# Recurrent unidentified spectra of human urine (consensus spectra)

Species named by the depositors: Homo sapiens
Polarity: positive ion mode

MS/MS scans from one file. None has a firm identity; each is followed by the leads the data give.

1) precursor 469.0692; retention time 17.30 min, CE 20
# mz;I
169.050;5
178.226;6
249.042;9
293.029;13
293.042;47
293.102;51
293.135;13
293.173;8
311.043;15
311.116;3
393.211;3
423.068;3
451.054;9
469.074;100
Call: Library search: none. No formula scored well. Small ions: 169.050 C8H9O4+.

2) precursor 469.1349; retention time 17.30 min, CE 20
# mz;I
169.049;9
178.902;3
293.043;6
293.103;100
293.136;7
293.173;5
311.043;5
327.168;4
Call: Tentative composition C21H25O12+. This scan alone may not settle the call. Estimated probability 0.71.
Fragment ions: 169.049 = C8H9O4+; 293.103 = C15H17O6+ loss of C6H8O6

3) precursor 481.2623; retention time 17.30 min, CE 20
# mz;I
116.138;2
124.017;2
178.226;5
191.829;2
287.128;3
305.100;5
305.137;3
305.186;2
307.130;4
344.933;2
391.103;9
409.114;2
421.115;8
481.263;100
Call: Composition C20H42NaO11+; not identified further. Another ion of the same compound would help confirm this.

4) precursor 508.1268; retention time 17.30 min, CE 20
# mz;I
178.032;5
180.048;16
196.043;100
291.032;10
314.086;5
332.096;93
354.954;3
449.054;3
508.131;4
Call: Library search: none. Tentative formulas, best first: C23H26NO10S+ 0.14. Mass differences fit C6H8O6 to 332.096.

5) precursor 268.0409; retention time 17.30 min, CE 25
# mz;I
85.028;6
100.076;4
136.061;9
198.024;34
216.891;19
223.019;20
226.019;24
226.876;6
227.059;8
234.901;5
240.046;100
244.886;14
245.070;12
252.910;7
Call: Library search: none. No formula scored well. Mass differences fit CO to 240.046, CH3NO to 223.019. Small ions: 85.028 C4H5O2+.

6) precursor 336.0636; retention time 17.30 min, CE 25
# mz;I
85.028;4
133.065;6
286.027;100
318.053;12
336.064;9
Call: [M+H]+ of C16H14ClNO5; a weak lead is COC(=O)c1c(C)nc(CO)c(C(=O)O)c1-c1ccccc1Cl or something close to it. Estimated probability 0.50.
Fragment ions: 133.065 = C9H9O+; 286.027 = C15H9ClNO3+ loss of CH6O2; 318.053 = C16H13ClNO4+ loss of H2O; 336.064 = precursor
Ranked candidates for C16H14ClNO5 [M+H]+: COC(=O)c1c(C)nc(CO)c(C(=O)O)c1-c1ccccc1Cl, p=41%; none of these, p=59%

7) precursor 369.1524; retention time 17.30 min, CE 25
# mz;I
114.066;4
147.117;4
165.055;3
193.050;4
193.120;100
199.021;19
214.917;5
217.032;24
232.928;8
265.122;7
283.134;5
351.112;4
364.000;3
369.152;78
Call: C16H26NaO8+; most likely C16H26O8 as [M+Na]+. No structure assigned. This scan alone may not settle the call. Estimated probability 0.91.
Fragment ions: 147.117 = C11H15+; 193.050 = C10H9O4+ loss of C6H17NaO4; 193.120 = C10H18NaO2+ loss of C6H8O6; 199.021 = C6H8NaO6+ loss of C10H18O2; 217.032 = C6H10NaO7+ loss of C10H16O; 369.152 = precursor

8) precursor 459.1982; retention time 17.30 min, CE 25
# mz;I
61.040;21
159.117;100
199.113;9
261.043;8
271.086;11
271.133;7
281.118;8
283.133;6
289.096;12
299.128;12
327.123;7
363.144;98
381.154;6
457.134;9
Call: Tentative composition C20H31N2O10+. Estimated probability 0.72.
Fragment ions: 159.117 = C12H15+; 199.113 = C14H15O+; 271.133 = C17H19O3+ loss of C3H12N2O7; 281.118 = C18H17O3+ loss of C2H14N2O7; 283.133 = C18H19O3+ loss of C2H12N2O7; 299.128 = C18H19O4+ loss of C2H12N2O6; 327.123 = C19H19O5+ loss of CH12N2O5; 363.144 = C19H23O7+ loss of CH8N2O3; 381.154 = C19H25O8+ loss of CH6N2O2

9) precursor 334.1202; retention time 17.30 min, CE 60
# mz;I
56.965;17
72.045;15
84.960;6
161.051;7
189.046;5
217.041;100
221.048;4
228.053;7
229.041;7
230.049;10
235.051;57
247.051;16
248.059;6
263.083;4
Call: Likely metal adduct ion. Estimated probability 0.53.

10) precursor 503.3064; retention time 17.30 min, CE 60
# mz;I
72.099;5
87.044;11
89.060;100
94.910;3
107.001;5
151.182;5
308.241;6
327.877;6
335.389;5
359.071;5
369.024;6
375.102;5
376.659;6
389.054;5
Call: [M+H]+ of C22H46O12, probably undecaethylene glycol, OCCOCCOCCOCCOCCOCCOCCOCCOCCOCCOCCO. Class: Organooxygen compounds. Estimated probability 0.87.
Fragment ions: 87.044 = C4H7O2+; 89.060 = C4H9O2+ (*CCOCCO)
Ranked candidates for C22H46O12 [M+H]+: undecaethylene glycol, OCCOCCOCCOCCOCCOCCOCCOCCOCCOCCOCCO, p=87%; none of these, p=13%

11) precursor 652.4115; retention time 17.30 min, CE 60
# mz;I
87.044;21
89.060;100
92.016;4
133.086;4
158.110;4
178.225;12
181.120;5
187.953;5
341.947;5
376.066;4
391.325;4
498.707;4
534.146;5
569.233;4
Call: [M+NH4]+ of C28H58O15, probably HO-PEG14-OH, OCCOCCOCCOCCOCCOCCOCCOCCOCCOCCOCCOCCOCCOCCO. Estimated probability 0.83.
Fragment ions: 87.044 = C4H7O2+; 89.060 = C4H9O2+ (*CCOCCO); 133.086 = C6H13O3+ (*CCOCCOCCO)
Ranked candidates for C28H58O15 [M+NH4]+: HO-PEG14-OH, OCCOCCOCCOCCOCCOCCOCCOCCOCCOCCOCCOCCOCCOCCO, p=83%; none of these, p=17%

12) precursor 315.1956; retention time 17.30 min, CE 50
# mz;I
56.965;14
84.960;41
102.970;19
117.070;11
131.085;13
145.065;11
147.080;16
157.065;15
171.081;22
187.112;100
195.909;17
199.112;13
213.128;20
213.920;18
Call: [M+H]+ of C20H26O3; a weak lead is CC(C)c1ccc2c(c1)C(=O)CC1C(C)(C(=O)O)CCCC21C or something close to it. Class: Prenol lipids. Estimated probability 0.64.
Fragment ions: 117.070 = C9H9+ loss of C11H18O3; 131.085 = C10H11+ loss of C10H16O3; 145.065 = C10H9O+ loss of C10H18O2; 147.080 = C10H11O+ loss of C10H16O2; 157.065 = C11H9O+ loss of C9H18O2; 171.081 = C12H11O+ loss of C8H16O2; 187.112 = C13H15O+ loss of C7H12O2; 199.112 = C14H15O+ loss of C6H12O2; 213.128 = C15H17O+ loss of C5H10O2
Ranked candidates for C20H26O3 [M+H]+: CC(C)c1ccc2c(c1)C(=O)CC1C(C)(C(=O)O)CCCC21C, p=43%; none of these, p=57%

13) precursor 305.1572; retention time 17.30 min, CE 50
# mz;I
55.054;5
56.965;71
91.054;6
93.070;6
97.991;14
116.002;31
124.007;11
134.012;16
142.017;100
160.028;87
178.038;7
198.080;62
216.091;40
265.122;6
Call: Tentative composition C12H26NaO7+. Another ion of the same compound would help confirm this. Some main peaks are unassigned, so the spectrum may be mixed.

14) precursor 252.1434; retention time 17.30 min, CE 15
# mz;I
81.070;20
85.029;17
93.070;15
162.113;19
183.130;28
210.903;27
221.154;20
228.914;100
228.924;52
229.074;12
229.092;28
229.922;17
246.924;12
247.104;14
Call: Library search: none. No formula scored well. Small ions: 162.113 C7H16NO3+, 93.070 C7H9+, 81.070 C6H9+.

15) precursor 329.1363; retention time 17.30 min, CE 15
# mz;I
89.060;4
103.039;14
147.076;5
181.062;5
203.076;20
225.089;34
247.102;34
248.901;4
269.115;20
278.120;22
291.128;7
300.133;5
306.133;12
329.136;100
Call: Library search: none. No formula scored well. Mass differences fit C2H4O2 to 269.115. Small ions: 147.076 C5H11N2O3+, 103.039 C4H7O3+, 89.060 C4H9O2+.

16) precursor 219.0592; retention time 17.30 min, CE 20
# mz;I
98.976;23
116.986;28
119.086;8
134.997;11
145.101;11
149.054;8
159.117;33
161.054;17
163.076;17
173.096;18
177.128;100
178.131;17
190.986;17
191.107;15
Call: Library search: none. No formula scored well. Small ions: 119.086 C9H11+.

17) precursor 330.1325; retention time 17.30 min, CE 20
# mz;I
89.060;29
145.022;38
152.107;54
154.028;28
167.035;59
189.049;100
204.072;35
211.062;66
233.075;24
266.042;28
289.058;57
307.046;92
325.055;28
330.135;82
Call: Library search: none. No formula scored well. Small ions: 152.107 C9H14NO+, 89.060 C4H9O2+.

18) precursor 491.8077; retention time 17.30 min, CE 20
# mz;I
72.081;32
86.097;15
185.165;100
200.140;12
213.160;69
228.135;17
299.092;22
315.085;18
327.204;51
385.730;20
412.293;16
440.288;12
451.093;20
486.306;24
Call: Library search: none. No formula scored well. Small ions: 86.097 C5H12N+, 72.081 C4H10N+.

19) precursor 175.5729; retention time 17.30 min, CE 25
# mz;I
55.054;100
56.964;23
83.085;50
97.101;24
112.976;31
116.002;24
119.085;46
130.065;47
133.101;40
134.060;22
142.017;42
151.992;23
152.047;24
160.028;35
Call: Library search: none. No formula scored well.

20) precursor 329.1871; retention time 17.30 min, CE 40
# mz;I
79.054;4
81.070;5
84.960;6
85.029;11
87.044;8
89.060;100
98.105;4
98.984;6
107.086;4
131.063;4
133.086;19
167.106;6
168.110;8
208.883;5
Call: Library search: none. No formula scored well. Small ions: 133.086 C6H13O3+, 89.060 C4H9O2+, 87.044 C4H7O2+, 85.029 C4H5O2+, 81.070 C6H9+.

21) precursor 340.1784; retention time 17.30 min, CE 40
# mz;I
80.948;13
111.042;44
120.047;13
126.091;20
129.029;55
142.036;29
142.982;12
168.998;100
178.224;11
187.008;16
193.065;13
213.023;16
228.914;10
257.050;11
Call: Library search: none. No formula scored well. Small ions: 126.091 C7H12NO+.

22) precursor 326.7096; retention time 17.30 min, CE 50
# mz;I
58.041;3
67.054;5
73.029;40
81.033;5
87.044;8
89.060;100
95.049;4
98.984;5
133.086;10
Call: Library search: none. No formula scored well. Small ions: 89.060 C4H9O2+, 87.044 C4H7O2+, 73.029 C3H5O2+.

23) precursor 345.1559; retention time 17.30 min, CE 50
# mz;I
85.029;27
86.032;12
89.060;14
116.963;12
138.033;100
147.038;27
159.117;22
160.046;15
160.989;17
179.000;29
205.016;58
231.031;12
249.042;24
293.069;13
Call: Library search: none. No formula scored well. Small ions: 159.117 C12H15+, 89.060 C4H9O2+, 85.029 C4H5O2+.

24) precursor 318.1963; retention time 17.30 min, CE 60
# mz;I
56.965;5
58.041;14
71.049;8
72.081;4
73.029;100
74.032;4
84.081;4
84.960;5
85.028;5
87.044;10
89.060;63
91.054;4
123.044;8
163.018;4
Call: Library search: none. No formula scored well. Small ions: 89.060 C4H9O2+, 87.044 C4H7O2+, 85.028 C4H5O2+, 73.029 C3H5O2+, 71.049 C4H7O+.

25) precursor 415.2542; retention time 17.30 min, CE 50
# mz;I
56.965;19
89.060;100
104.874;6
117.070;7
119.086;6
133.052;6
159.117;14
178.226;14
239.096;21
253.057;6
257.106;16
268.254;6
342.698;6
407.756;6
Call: [M+H]+ of C18H38O10, probably Nonaethylene glycol, OCCOCCOCCOCCOCCOCCOCCOCCOCCO. Estimated probability 0.83.
Fragment ions: 89.060 = C4H9O2+ (*CCOCCO); 117.070 = C9H9+; 119.086 = C9H11+; 159.117 = C12H15+
Ranked candidates for C18H38O10 [M+H]+: Nonaethylene glycol, OCCOCCOCCOCCOCCOCCOCCOCCOCCO, p=83%; none of these, p=17%

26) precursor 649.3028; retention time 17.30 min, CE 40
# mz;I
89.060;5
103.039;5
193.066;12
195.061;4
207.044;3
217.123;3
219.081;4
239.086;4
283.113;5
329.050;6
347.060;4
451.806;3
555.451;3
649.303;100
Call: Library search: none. No formula scored well. Small ions: 103.039 C4H7O3+, 89.060 C4H9O2+.

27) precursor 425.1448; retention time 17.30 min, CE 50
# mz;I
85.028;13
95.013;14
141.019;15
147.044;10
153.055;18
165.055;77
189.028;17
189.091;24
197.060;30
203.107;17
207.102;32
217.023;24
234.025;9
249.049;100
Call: Tentative composition C20H25O10+. Estimated probability 0.57.
Fragment ions: 85.028 = C4H5O2+; 95.013 = C5H3O2+; 141.019 = C6H5O4+; 147.044 = C9H7O2+; 153.055 = C8H9O3+; 165.055 = C9H9O3+; 189.091 = C12H13O2+; 197.060 = C13H9O2+; 203.107 = C13H15O2+; 207.102 = C12H15O3+

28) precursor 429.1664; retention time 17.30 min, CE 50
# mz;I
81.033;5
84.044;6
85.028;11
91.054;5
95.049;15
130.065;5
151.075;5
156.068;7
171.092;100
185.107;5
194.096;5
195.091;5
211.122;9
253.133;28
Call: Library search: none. Tentative formulas, best first: C22H25N2O7+ 0.57. Top candidate: [M+H]+ of C22H24N2O7. Assuming C22H25N2O7+: peaks explained: 253.133 C16H17N2O+, 211.122 C14H15N2+, 195.091 C13H11N2+, 194.096 C14H12N+, 185.107 C12H13N2+, 171.092 C11H11N2+, 151.075 C9H11O2+, 130.065 C9H8N+, 95.049 C6H7O+, 91.054 C7H7+, 85.028 C4H5O2+, 84.044 C4H6NO+, 81.033 C5H5O+. Mass differences fit C6H8O6 to 253.133.

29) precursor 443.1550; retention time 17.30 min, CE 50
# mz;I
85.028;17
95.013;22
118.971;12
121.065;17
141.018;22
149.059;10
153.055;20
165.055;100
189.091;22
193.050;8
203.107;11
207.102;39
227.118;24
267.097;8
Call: C20H27O11+; most likely C20H26O11 as [M+H]+. No structure assigned. Estimated probability 0.89.
Fragment ions: 85.028 = C4H5O2+; 95.013 = C5H3O2+; 121.065 = C8H9O+; 141.018 = C6H5O4+; 149.059 = C9H9O2+; 153.055 = C8H9O3+; 165.055 = C9H9O3+; 189.091 = C12H13O2+; 193.050 = C10H9O4+; 203.107 = C13H15O2+; 207.102 = C12H15O3+
